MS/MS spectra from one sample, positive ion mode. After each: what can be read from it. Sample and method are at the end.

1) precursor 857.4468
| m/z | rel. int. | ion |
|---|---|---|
| 840.439 | 19 |  |
| 839.437 | 34 | C50H63O11+ (loss of H2O) |
| 487.233 | 16 | C27H35O8+ |
| 471.239 | 8 | C27H35O7+ |
| 443.244 | 20 | C26H35O6+ |
| 429.228 | 11 | C25H33O6+ |
| 427.211 | 13 | C25H31O6+ |
| 387.217 | 21 | C23H31O5+ |
| 386.204 | 10 |  |
| 385.201 | 41 | C23H29O5+ |
| 372.225 | 8 |  |
| 371.222 | 30 | C23H31O4+ |
| 370.210 | 26 |  |
| 369.207 | 100 | C23H29O4+ |
| 368.194 | 13 |  |
| 367.191 | 55 | C23H27O4+ |
| 351.196 | 8 | C23H27O3+ |
| 207.065 | 8 | C11H11O4+ |
| 191.179 | 9 | C14H23+ |
| 189.164 | 16 | C14H21+ |
| 187.149 | 18 | C14H19+ |
| 179.034 | 14 | C9H7O4+ |
-> Best ion formula, uncertain: C50H65O12+. Confidence 0.77. Eluted at 312 s.

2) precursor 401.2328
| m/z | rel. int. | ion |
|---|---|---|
| 401.234 | 32 | C24H33O5+ precursor |
| 399.218 | 8 |  |
| 217.050 | 8 | C12H9O4+ |
| 207.175 | 9 | C14H23O+ |
| 194.053 | 12 |  |
| 193.050 | 100 | C10H9O4+ |
| 191.179 | 6 | C14H23+ |
| 190.168 | 7 |  |
| 189.164 | 34 | C14H21+ |
| 179.034 | 43 | C9H7O4+ |
| 163.112 | 4 | C11H15O+ |
| 163.039 | 16 | C9H7O3+ |
| 147.117 | 6 | C11H15+ |
| 135.117 | 14 | C10H15+ |
| 135.044 | 4 | C8H7O2+ |
| 133.101 | 7 | C10H13+ |
| 121.101 | 4 | C9H13+ |
| 119.086 | 7 | C9H11+ |
| 107.086 | 6 | C8H11+ |
-> C24H33O5+; most likely C24H32O5 as [M+H]+. No structure assigned. Confidence 0.86. Eluted at 279 s.

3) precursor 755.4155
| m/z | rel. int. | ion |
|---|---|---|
| 455.241 | 7 | C27H35O6+ |
| 387.217 | 13 | C23H31O5+ |
| 372.226 | 4 |  |
| 371.222 | 25 | C23H31O4+ |
| 370.210 | 25 |  |
| 369.207 | 100 | C23H29O4+ |
| 353.211 | 5 | C23H29O3+ |
| 351.195 | 5 | C23H27O3+ |
| 273.113 | 12 | C16H17O4+ |
| 221.081 | 4 | C12H13O4+ |
| 207.065 | 10 | C11H11O4+ |
| 191.179 | 11 | C14H23+ |
| 190.171 | 10 |  |
| 189.164 | 19 | C14H21+ |
| 181.050 | 4 | C9H9O4+ |
| 179.034 | 16 | C9H7O4+ |
| 163.148 | 4 | C12H19+ |
| 163.039 | 5 | C9H7O3+ |
| 135.117 | 8 | C10H15+ |
| 121.101 | 10 | C9H13+ |
-> Best ion formula, uncertain: C46H59O9+. Another ion of the same compound would help confirm this. Confidence 0.82. Eluted at 284 s.

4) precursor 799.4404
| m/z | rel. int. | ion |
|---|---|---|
| 799.440 | 26 | C48H63O10+ precursor |
| 797.424 | 36 |  |
| 782.433 | 16 |  |
| 781.431 | 29 | C48H61O9+ (loss of H2O) |
| 780.419 | 8 |  |
| 779.415 | 15 |  |
| 721.407 | 8 | C46H57O7+ (loss of C2H6O3) |
| 531.238 | 11 | C32H35O7+ |
| 515.243 | 12 | C32H35O6+ |
| 513.227 | 12 | C32H33O6+ |
| 497.234 | 6 |  |
| 429.230 | 9 | C25H33O6+ |
| 411.214 | 15 | C25H31O5+ |
| 387.217 | 10 | C23H31O5+ |
| 385.202 | 7 | C23H29O5+ |
| 371.221 | 21 | C23H31O4+ |
| 370.210 | 25 |  |
| 369.206 | 100 | C23H29O4+ |
| 323.056 | 7 | C18H11O6+ |
| 191.179 | 10 | C14H23+ |
| 189.165 | 13 | C14H21+ |
| 179.034 | 6 | C9H7O4+ |
-> C48H63O10+; most likely C48H62O10 as [M+H]+. No structure assigned. Confidence 0.87. Eluted at 314 s.

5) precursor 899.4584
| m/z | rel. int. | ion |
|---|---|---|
| 899.455 | 21 | C52H67O13+ precursor |
| 897.440 | 21 |  |
| 883.454 | 19 |  |
| 882.452 | 50 |  |
| 881.447 | 100 | C52H65O12+ (loss of H2O) |
| 822.430 | 18 |  |
| 821.427 | 33 | C50H61O10+ (loss of C2H6O3) |
| 631.255 | 24 | C36H39O10+ |
| 573.247 | 11 | C34H37O8+ |
| 529.224 | 16 |  |
| 513.228 | 15 | C32H33O6+ |
| 511.209 | 11 | C32H31O6+ |
| 487.233 | 13 | C27H35O8+ |
| 483.234 | 16 |  |
| 471.241 | 12 |  |
| 413.232 | 15 | C25H33O5+ |
| 385.202 | 22 | C23H29O5+ |
| 370.210 | 17 |  |
| 369.206 | 55 | C23H29O4+ |
| 367.192 | 39 | C23H27O4+ |
| 323.053 | 15 | C18H11O6+ |
| 187.149 | 17 | C14H19+ |
-> C52H67O13+; most likely C52H66O13 as [M+H]+. No structure assigned. Confidence 0.83. Eluted at 321 s.

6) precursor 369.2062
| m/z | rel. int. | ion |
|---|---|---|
| 369.206 | 10 | C23H29O4+ precursor |
| 207.065 | 12 | C11H11O4+ |
| 191.179 | 14 | C14H23+ |
| 190.170 | 20 |  |
| 189.163 | 28 | C14H21+ |
| 180.037 | 10 |  |
| 179.034 | 100 | C9H7O4+ |
| 175.147 | 15 | C13H19+ |
| 165.056 | 8 | C9H9O3+ |
| 163.039 | 72 | C9H7O3+ |
| 151.039 | 28 | C8H7O3+ |
| 147.115 | 6 |  |
| 135.117 | 27 | C10H15+ |
| 135.080 | 9 | C9H11O+ |
| 133.101 | 7 | C10H13+ |
| 123.043 | 7 |  |
| 121.101 | 32 | C9H13+ |
| 119.086 | 8 | C9H11+ |
| 109.101 | 9 | C8H13+ |
| 107.085 | 12 | C8H11+ |
| 95.085 | 9 | C7H11+ |
| 93.071 | 11 | C7H9+ |
-> Likely Stachybotrane A, CC1CCC2C(C)(C)C(O)CCC2(C)C12Cc1c(O)cc3c(c1O2)COC3=O or a close isomer (C23H30O5, [M+H-H2O]+). Confidence 0.75. Eluted at 301 s.
Candidates for C23H30O5 [M+H-H2O]+, with the chance of each: Stachybotrane A, CC1CCC2C(C)(C)C(O)CCC2(C)C12Cc1c(O)cc3c(c1O2)COC3=O, p=37%; Stachartin B, CC1CCC2C(C)(C)C(O)CCC2(C)C12Cc1c(O)cc3c(c1O2)C(=O)OC3, p=7%; Stachybotrydial, CC1CCC2C(C)(C)C(O)CCC2(C)C12Cc1c(O)cc(C=O)c(C=O)c1O2, p=6%; other, p=50%

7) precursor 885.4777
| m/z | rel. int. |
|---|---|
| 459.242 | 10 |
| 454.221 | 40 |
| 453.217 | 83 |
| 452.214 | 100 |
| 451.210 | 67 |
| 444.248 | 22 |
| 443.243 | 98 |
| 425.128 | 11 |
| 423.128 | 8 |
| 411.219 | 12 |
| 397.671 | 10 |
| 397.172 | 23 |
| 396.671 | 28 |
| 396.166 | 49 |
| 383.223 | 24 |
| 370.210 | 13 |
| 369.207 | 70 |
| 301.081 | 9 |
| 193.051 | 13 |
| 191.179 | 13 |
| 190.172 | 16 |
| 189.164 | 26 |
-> The ion at 443.243 would be the monomer if this is a proton-bound dimer. Eluted at 307 s.

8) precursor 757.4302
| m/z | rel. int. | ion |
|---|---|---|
| 757.431 | 65 | C46H61O9+ precursor |
| 741.430 | 11 |  |
| 740.423 | 44 |  |
| 739.420 | 100 | C46H59O8+ (loss of H2O) |
| 722.414 | 6 |  |
| 721.410 | 12 | C46H57O7+ (loss of 2 H2O) |
| 532.241 | 9 |  |
| 531.238 | 26 | C32H35O7+ |
| 514.231 | 5 |  |
| 513.228 | 14 | C32H33O6+ |
| 485.230 | 5 | C31H33O5+ |
| 387.218 | 11 | C23H31O5+ |
| 372.226 | 5 |  |
| 371.222 | 17 | C23H31O4+ |
| 370.210 | 7 |  |
| 369.207 | 28 | C23H29O4+ |
| 323.055 | 7 | C18H11O6+ |
| 191.180 | 6 | C14H23+ |
| 189.165 | 8 | C14H21+ |
-> C46H61O9+; most likely C46H60O9 as [M+H]+. No structure assigned. A better scan would help confirm this. Confidence 0.71. Eluted at 295 s.

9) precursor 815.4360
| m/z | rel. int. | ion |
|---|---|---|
| 815.437 | 11 | C48H63O11+ precursor |
| 798.432 | 20 |  |
| 797.425 | 42 | C48H61O10+ (loss of H2O) |
| 498.256 | 18 |  |
| 497.252 | 56 | C29H37O7+ |
| 445.224 | 15 | C25H33O7+ |
| 443.241 | 21 | C26H35O6+ |
| 429.228 | 32 | C25H33O6+ |
| 427.212 | 23 | C25H31O6+ |
| 387.217 | 35 | C23H31O5+ |
| 386.203 | 11 |  |
| 385.201 | 46 | C23H29O5+ |
| 372.225 | 15 |  |
| 371.222 | 57 | C23H31O4+ |
| 370.210 | 28 |  |
| 369.207 | 100 | C23H29O4+ |
| 368.197 | 11 |  |
| 367.191 | 51 | C23H27O4+ |
| 191.179 | 12 | C14H23+ |
| 189.163 | 21 | C14H21+ |
| 187.150 | 19 | C14H19+ |
| 179.035 | 19 | C9H7O4+ |
-> C48H63O11+; most likely C48H62O11 as [M+H]+. No structure assigned. Confidence 0.74. Eluted at 306 s.

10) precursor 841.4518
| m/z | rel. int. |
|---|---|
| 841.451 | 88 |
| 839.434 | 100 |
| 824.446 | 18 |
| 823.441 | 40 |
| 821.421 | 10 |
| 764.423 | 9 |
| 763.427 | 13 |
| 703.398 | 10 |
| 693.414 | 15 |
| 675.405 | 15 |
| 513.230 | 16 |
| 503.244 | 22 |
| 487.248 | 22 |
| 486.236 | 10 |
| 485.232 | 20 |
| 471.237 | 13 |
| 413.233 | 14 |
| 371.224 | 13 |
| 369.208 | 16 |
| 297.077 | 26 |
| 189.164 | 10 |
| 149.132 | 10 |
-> Mass differences fit H2O to 823.441. Fragments with one fitting formula: 149.132 C11H17+. Eluted at 318 s.

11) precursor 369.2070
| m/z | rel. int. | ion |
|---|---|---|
| 369.208 | 7 | C23H29O4+ precursor |
| 217.050 | 16 | C12H9O4+ |
| 207.066 | 15 | C11H11O4+ |
| 205.050 | 6 | C11H9O4+ |
| 203.034 | 9 | C11H7O4+ |
| 191.179 | 13 | C14H23+ |
| 190.172 | 18 |  |
| 189.164 | 27 | C14H21+ |
| 181.048 | 7 | C9H9O4+ |
| 180.038 | 8 |  |
| 179.034 | 100 | C9H7O4+ |
| 175.149 | 17 | C13H19+ |
| 163.039 | 35 | C9H7O3+ |
| 151.039 | 23 | C8H7O3+ |
| 135.117 | 28 | C10H15+ |
| 133.101 | 9 | C10H13+ |
| 121.101 | 35 | C9H13+ |
| 119.086 | 8 | C9H11+ |
| 109.101 | 9 | C8H13+ |
| 107.086 | 12 | C8H11+ |
| 95.085 | 8 | C7H11+ |
| 93.070 | 9 | C7H9+ |
-> Likely Stachybotrane A, CC1CCC2C(C)(C)C(O)CCC2(C)C12Cc1c(O)cc3c(c1O2)COC3=O or a close isomer (C23H30O5, [M+H-H2O]+). Confidence 0.75. Eluted at 305 s.
Candidates for C23H30O5 [M+H-H2O]+, with the chance of each: Stachybotrane A, CC1CCC2C(C)(C)C(O)CCC2(C)C12Cc1c(O)cc3c(c1O2)COC3=O, p=37%; Stachartin B, CC1CCC2C(C)(C)C(O)CCC2(C)C12Cc1c(O)cc3c(c1O2)C(=O)OC3, p=7%; Stachybotrydial, CC1CCC2C(C)(C)C(O)CCC2(C)C12Cc1c(O)cc(C=O)c(C=O)c1O2, p=6%; other, p=50%

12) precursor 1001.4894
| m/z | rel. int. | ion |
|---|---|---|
| 503.255 | 6 |  |
| 502.253 | 31 |  |
| 501.249 | 100 | C28H37O8+ |
| 399.217 | 4 | C24H31O5+ |
| 367.191 | 12 | C23H27O4+ |
| 187.148 | 6 | C14H19+ |
| 179.034 | 11 | C9H7O4+ |
-> Best ion formula, uncertain: C56H73O16+. Confidence 0.51. Eluted at 298 s.

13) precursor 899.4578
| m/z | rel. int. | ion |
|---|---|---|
| 469.221 | 10 | C27H33O7+ |
| 453.226 | 6 | C27H33O6+ |
| 415.239 | 4 |  |
| 414.237 | 26 |  |
| 413.234 | 100 | C25H33O5+ |
| 354.216 | 4 |  |
| 353.212 | 17 | C23H29O3+ |
| 191.180 | 4 | C14H23+ |
| 163.039 | 19 | C9H7O3+ |
-> Best ion formula, uncertain: C52H67O13+. Another ion of the same compound would help confirm this. Confidence 0.86. Eluted at 290 s.

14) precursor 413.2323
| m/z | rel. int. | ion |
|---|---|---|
| 413.233 | 10 | C25H33O5+ precursor |
| 353.213 | 11 | C23H29O3+ (loss of C2H4O2) |
| 222.077 | 6 |  |
| 191.179 | 7 | C14H23+ |
| 189.164 | 5 | C14H21+ |
| 165.055 | 5 | C9H9O3+ |
| 164.042 | 10 |  |
| 163.039 | 100 | C9H7O3+ |
-> Tentatively Stachybotrysin B, CC(=O)OC1CCC2(C)C(CCC(C)C23Cc2c(O)cc(CO)c(C=O)c2O3)C1(C)C or a related isomer (C25H34O6, [M+H-H2O]+). Confidence 0.60. Eluted at 297 s.
Candidates for C25H34O6 [M+H-H2O]+, with the chance of each: Stachybotrysin B, CC(=O)OC1CCC2(C)C(CCC(C)C23Cc2c(O)cc(CO)c(C=O)c2O3)C1(C)C, p=6%; Myrothecisin C, CC(=O)OC1CC=C2C(CCC(C)C2(C)Cc2c(O)cc(CO)c(C=O)c2O)C1(C)C, p=5%; other, p=89%

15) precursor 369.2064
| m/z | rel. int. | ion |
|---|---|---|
| 369.207 | 5 | C23H29O4+ precursor |
| 207.067 | 8 | C11H11O4+ |
| 191.179 | 8 | C14H23+ |
| 190.171 | 8 |  |
| 189.162 | 11 | C14H21+ |
| 180.037 | 7 |  |
| 179.034 | 47 | C9H7O4+ |
| 175.149 | 7 | C13H19+ |
| 165.055 | 6 | C9H9O3+ |
| 164.043 | 5 |  |
| 163.039 | 100 | C9H7O3+ |
| 151.039 | 11 | C8H7O3+ |
| 135.116 | 11 | C10H15+ |
| 133.101 | 6 | C10H13+ |
| 121.101 | 19 | C9H13+ |
| 119.085 | 6 | C9H11+ |
| 95.086 | 4 | C7H11+ |
| 93.070 | 4 | C7H9+ |
-> Likely Stachybotrane A, CC1CCC2C(C)(C)C(O)CCC2(C)C12Cc1c(O)cc3c(c1O2)COC3=O or a close isomer (C23H30O5, [M+H-H2O]+). Confidence 0.74. Eluted at 297 s.
Candidates for C23H30O5 [M+H-H2O]+, with the chance of each: Stachybotrane A, CC1CCC2C(C)(C)C(O)CCC2(C)C12Cc1c(O)cc3c(c1O2)COC3=O, p=36%; Stachartin B, CC1CCC2C(C)(C)C(O)CCC2(C)C12Cc1c(O)cc3c(c1O2)C(=O)OC3, p=7%; Stachybotrydial, CC1CCC2C(C)(C)C(O)CCC2(C)C12Cc1c(O)cc(C=O)c(C=O)c1O2, p=6%; other, p=51%

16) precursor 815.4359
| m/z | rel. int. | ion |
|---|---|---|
| 812.441 | 15 |  |
| 798.432 | 21 |  |
| 797.428 | 44 | C48H61O10+ (loss of H2O) |
| 781.429 | 12 |  |
| 445.224 | 12 | C25H33O7+ |
| 444.245 | 13 |  |
| 443.244 | 36 | C26H35O6+ |
| 429.229 | 23 | C25H33O6+ |
| 427.213 | 16 | C25H31O6+ |
| 387.218 | 25 | C23H31O5+ |
| 385.202 | 44 | C23H29O5+ |
| 372.227 | 14 |  |
| 371.222 | 55 | C23H31O4+ |
| 370.213 | 26 |  |
| 369.207 | 100 | C23H29O4+ |
| 367.192 | 38 | C23H27O4+ |
| 353.211 | 18 | C23H29O3+ |
| 191.179 | 10 | C14H23+ |
| 189.164 | 19 | C14H21+ |
| 187.148 | 12 | C14H19+ |
| 179.034 | 18 | C9H7O4+ |
| 163.039 | 11 | C9H7O3+ |
-> C48H63O11+; most likely C48H62O11 as [M+H]+. No structure assigned. Confidence 0.75. Eluted at 318 s.

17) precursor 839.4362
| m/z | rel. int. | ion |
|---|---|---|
| 839.442 | 4 | C50H63O11+ precursor |
| 498.254 | 6 |  |
| 497.251 | 20 |  |
| 451.210 | 8 | C27H31O6+ |
| 443.241 | 9 | C26H35O6+ |
| 414.234 | 5 |  |
| 413.232 | 31 | C25H33O5+ |
| 412.221 | 33 |  |
| 411.217 | 100 | C25H31O5+ |
| 369.205 | 9 | C23H29O4+ |
| 351.196 | 11 | C23H27O3+ |
| 189.165 | 18 | C14H21+ |
| 163.039 | 26 | C9H7O3+ |
-> Best ion formula, uncertain: C50H63O11+. Another ion of the same compound would help confirm this. Confidence 0.72. Eluted at 309 s.

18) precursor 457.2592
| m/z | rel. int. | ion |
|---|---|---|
| 457.259 | 5 | C27H37O6+ precursor |
| 397.238 | 6 | C25H33O4+ (loss of C2H4O2) |
| 369.207 | 5 | C23H29O4+ (loss of C4H8O2) |
| 217.050 | 14 | C12H9O4+ |
| 207.065 | 12 | C11H11O4+ |
| 191.180 | 8 | C14H23+ |
| 190.170 | 5 |  |
| 189.164 | 20 | C14H21+ |
| 180.037 | 10 |  |
| 179.034 | 100 | C9H7O4+ |
| 163.039 | 6 | C9H7O3+ |
| 151.039 | 5 | C8H7O3+ |
| 135.117 | 5 | C10H15+ |
-> Best ion formula, uncertain: C27H37O6+. Confidence 0.78. Eluted at 319 s.

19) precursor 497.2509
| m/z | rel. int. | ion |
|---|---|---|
| 497.251 | 100 | C27H38NaO7+ precursor |
| 480.367 | 7 |  |
| 468.244 | 6 |  |
| 467.242 | 22 | C26H36NaO6+ (loss of CH2O) |
| 465.223 | 5 | C26H34NaO6+ (loss of CH4O) |
| 439.240 | 5 |  |
| 438.234 | 26 |  |
| 437.230 | 78 | C25H34NaO5+ (loss of C2H4O2) |
| 406.209 | 4 |  |
| 405.205 | 13 |  |
| 390.181 | 6 |  |
| 237.154 | 5 |  |
| 236.150 | 46 |  |
| 193.051 | 6 | C10H9O4+ |
| 179.034 | 3 | C9H7O4+ |
-> Best ion formula, uncertain: C27H38NaO7+. Confidence 0.74. Eluted at 304 s.

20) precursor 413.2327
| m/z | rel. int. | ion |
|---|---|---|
| 413.234 | 15 | C25H33O5+ precursor |
| 353.212 | 11 | C23H29O3+ (loss of C2H4O2) |
| 191.180 | 6 | C14H23+ |
| 164.043 | 10 |  |
| 163.039 | 100 | C9H7O3+ |
-> Tentatively Stachybotrysin B, CC(=O)OC1CCC2(C)C(CCC(C)C23Cc2c(O)cc(CO)c(C=O)c2O3)C1(C)C or a related isomer (C25H34O6, [M+H-H2O]+). Confidence 0.61. Eluted at 283 s.
Candidates for C25H34O6 [M+H-H2O]+, with the chance of each: Stachybotrysin B, CC(=O)OC1CCC2(C)C(CCC(C)C23Cc2c(O)cc(CO)c(C=O)c2O3)C1(C)C, p=6%; Myrothecisin C, CC(=O)OC1CC=C2C(CCC(C)C2(C)Cc2c(O)cc(CO)c(C=O)c2O)C1(C)C, p=5%; other, p=89%

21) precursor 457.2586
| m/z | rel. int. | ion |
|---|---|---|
| 397.236 | 6 | C25H33O4+ (loss of C2H4O2) |
| 217.050 | 15 | C12H9O4+ |
| 207.065 | 13 | C11H11O4+ |
| 191.178 | 6 | C14H23+ |
| 190.168 | 6 |  |
| 189.164 | 25 | C14H21+ |
| 180.037 | 8 |  |
| 179.034 | 100 | C9H7O4+ |
| 163.039 | 9 | C9H7O3+ |
| 135.116 | 5 | C10H15+ |
| 121.101 | 8 | C9H13+ |
-> Best ion formula, uncertain: C27H37O6+. Confidence 0.78. Eluted at 318 s.

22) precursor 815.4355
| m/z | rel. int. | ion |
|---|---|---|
| 798.432 | 22 |  |
| 797.424 | 49 | C48H61O10+ (loss of H2O) |
| 445.223 | 12 | C25H33O7+ |
| 443.243 | 27 | C26H35O6+ |
| 430.230 | 11 |  |
| 429.227 | 29 | C25H33O6+ |
| 427.212 | 17 | C25H31O6+ |
| 387.217 | 29 | C23H31O5+ |
| 385.201 | 40 | C23H29O5+ |
| 372.225 | 16 |  |
| 371.222 | 76 | C23H31O4+ |
| 370.209 | 27 |  |
| 369.206 | 100 | C23H29O4+ |
| 367.191 | 38 | C23H27O4+ |
| 353.212 | 24 | C23H29O3+ |
| 351.194 | 12 | C23H27O3+ |
| 191.179 | 13 | C14H23+ |
| 189.164 | 18 | C14H21+ |
| 187.147 | 17 | C14H19+ |
| 181.050 | 11 | C9H9O4+ |
| 179.034 | 17 | C9H7O4+ |
| 163.039 | 15 | C9H7O3+ |
-> C48H63O11+; most likely C48H62O11 as [M+H]+. No structure assigned. Confidence 0.75. Eluted at 316 s.

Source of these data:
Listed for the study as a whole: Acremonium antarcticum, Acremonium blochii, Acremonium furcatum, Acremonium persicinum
Mass spectrometer: impact HD
Study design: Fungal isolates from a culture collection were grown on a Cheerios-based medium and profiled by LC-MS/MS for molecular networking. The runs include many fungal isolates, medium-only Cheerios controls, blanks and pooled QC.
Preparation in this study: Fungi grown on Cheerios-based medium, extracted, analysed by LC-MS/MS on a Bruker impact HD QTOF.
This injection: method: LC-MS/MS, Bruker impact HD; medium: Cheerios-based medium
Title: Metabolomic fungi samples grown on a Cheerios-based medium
